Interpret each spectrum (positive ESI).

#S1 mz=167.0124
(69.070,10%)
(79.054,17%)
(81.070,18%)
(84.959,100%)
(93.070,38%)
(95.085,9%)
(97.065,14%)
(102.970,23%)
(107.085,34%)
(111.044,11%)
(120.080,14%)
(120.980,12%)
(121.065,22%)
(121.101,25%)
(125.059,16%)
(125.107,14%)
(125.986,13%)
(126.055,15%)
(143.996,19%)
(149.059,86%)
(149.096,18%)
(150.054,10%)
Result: Unknown. It comes off at 457 s.

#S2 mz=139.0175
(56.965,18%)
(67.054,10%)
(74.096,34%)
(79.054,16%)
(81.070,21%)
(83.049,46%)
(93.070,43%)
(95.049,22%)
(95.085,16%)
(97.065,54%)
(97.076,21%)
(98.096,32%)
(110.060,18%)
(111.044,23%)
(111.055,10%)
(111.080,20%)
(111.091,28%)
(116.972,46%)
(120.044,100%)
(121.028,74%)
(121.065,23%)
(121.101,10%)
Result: Unassigned. It comes off at 455 s.

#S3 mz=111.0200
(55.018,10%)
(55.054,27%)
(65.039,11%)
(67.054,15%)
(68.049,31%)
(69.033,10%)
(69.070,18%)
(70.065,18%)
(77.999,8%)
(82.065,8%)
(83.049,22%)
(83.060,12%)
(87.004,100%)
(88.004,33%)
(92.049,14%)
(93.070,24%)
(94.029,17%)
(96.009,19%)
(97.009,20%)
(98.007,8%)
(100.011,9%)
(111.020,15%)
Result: Small ions: 55.018 C3H3O+. It comes off at 457 s.

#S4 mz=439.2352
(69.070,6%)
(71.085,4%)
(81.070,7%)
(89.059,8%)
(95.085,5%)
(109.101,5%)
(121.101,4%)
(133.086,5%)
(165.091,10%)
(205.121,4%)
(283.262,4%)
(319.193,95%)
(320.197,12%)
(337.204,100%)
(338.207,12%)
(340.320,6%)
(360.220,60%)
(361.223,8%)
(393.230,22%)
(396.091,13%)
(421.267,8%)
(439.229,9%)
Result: Precursor loses CH2O2 to 393.230. Small ions: 95.085 C7H11+, 89.059 C4H9O2+, 81.070 C6H9+, 69.070 C5H9+. It comes off at 452 s.

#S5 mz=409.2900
(69.070,6%) [C5H9+]
(71.085,4%) [C5H11+]
(81.070,3%) [C6H9+]
(83.085,3%) [C6H11+]
(85.064,2%) [C5H9O+]
(93.069,2%) [C7H9+]
(95.085,3%) [C7H11+]
(107.085,2%) [C8H11+]
(109.101,2%) [C8H13+]
(121.101,2%)
(123.116,2%) [C9H15+]
(173.095,5%) [C12H13O+]
(195.113,2%)
(213.124,2%)
(267.173,3%)
(333.151,3%)
(335.166,12%)
(336.169,3%)
(349.251,5%)
(376.192,4%)
(391.301,2%)
(409.291,100%) [C22H42NaO5+ (precursor)]
Result: Ion formula C22H42NaO5+; adduct and structure open. This ion alone may not settle the call. It comes off at 453 s.

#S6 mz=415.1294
(58.065,19%)
(67.054,4%) [C5H7+]
(81.070,5%) [C6H9+]
(95.085,4%)
(107.085,4%)
(109.101,6%) [C8H13+]
(119.085,9%) [C9H11+]
(121.101,6%)
(123.116,9%) [C9H15+]
(171.149,4%)
(195.020,4%) [C10H8ClO2+]
(200.091,6%)
(214.107,9%)
(256.181,4%)
(312.170,10%)
(345.124,92%) [C20H22ClO3+]
(346.128,13%)
(373.118,23%) [C21H22ClO4+]
(387.135,8%) [C22H24ClO4+]
(398.268,5%)
(400.106,4%)
(415.129,100%) [C23H24ClO5+ (precursor)]
Result: [M+H]+ of C23H23ClO5; a weak lead is CCC(C)C=C(C)C=CC1=CC2=C(Cl)C3=C(C(C)=O)C(=O)OC3(C)C(=O)C2=CO1 or something close to it. It comes off at 452 s.
Chance of each structure for C23H23ClO5 [M+H]+: CCC(C)C=C(C)C=CC1=CC2=C(Cl)C3=C(C(C)=O)C(=O)OC3(C)C(=O)C2=CO1 20% | Rubrorotiorin, CCC(C)C=C(C)C=CC1=CC2=C(Cl)C(=O)C3(C)OC(=O)C(C(C)=O)=C3C2=CO1 19% | none of these 61%

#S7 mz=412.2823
(69.070,9%) [C5H9+]
(81.070,6%) [C6H9+]
(95.085,8%) [C7H11+]
(97.065,6%) [C6H9O+]
(109.101,8%) [C8H13+]
(119.085,6%) [C9H11+]
(143.085,10%) [C11H11+]
(170.117,17%) [C9H16NO2+]
(182.117,69%) [C10H16NO2+]
(196.096,9%) [C10H14NO3+]
(196.133,8%) [C11H18NO2+]
(201.163,6%) [C15H21+]
(213.163,13%) [C16H21+]
(214.107,100%)
(215.110,7%)
(217.194,9%) [C16H25+]
(224.164,7%) [C13H22NO2+]
(225.163,11%) [C17H21+]
(231.174,8%) [C16H23O+]
(384.290,7%)
(394.273,23%) [C26H36NO2+]
(412.283,68%) [C26H38NO3+ (precursor)]
Result: Ion formula C26H38NO3+; adduct and structure open. Likely class: Prenol lipids. It comes off at 454 s.

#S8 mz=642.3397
(105.070,3%)
(107.049,11%) [C7H7O+]
(133.064,9%) [C9H9O+]
(135.080,94%) [C9H11O+]
(136.083,4%)
(145.064,2%)
(147.080,6%) [C10H11O+]
(159.080,4%)
(161.096,10%) [C11H13O+]
(173.096,12%) [C12H13O+]
(189.091,3%)
(191.106,100%) [C12H15O2+]
(192.110,6%)
(325.179,7%) [C21H25O3+]
(457.236,2%)
(475.247,7%) [C30H35O5+]
Result: [M+NH4]+ of C39H44O7, probably CC(C)(c1ccc(OCC(O)COc2ccc(C(C)(C)c3ccc(OCC4CO4)cc3)cc2)cc1)c1ccc(OCC2CO2)cc1. Likely class: Benzene and substituted derivatives. It comes off at 455 s.
Chance of each structure for C39H44O7 [M+NH4]+: CC(C)(c1ccc(OCC(O)COc2ccc(C(C)(C)c3ccc(OCC4CO4)cc3)cc2)cc1)c1ccc(OCC2CO2)cc1 70% | none of these 30%

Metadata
Species: Alternaria
Instrument: Q Exactive
Sample: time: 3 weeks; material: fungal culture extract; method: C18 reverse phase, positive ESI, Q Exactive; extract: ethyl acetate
Data set: Chemical and Genetic Fungal Diversity
MassIVE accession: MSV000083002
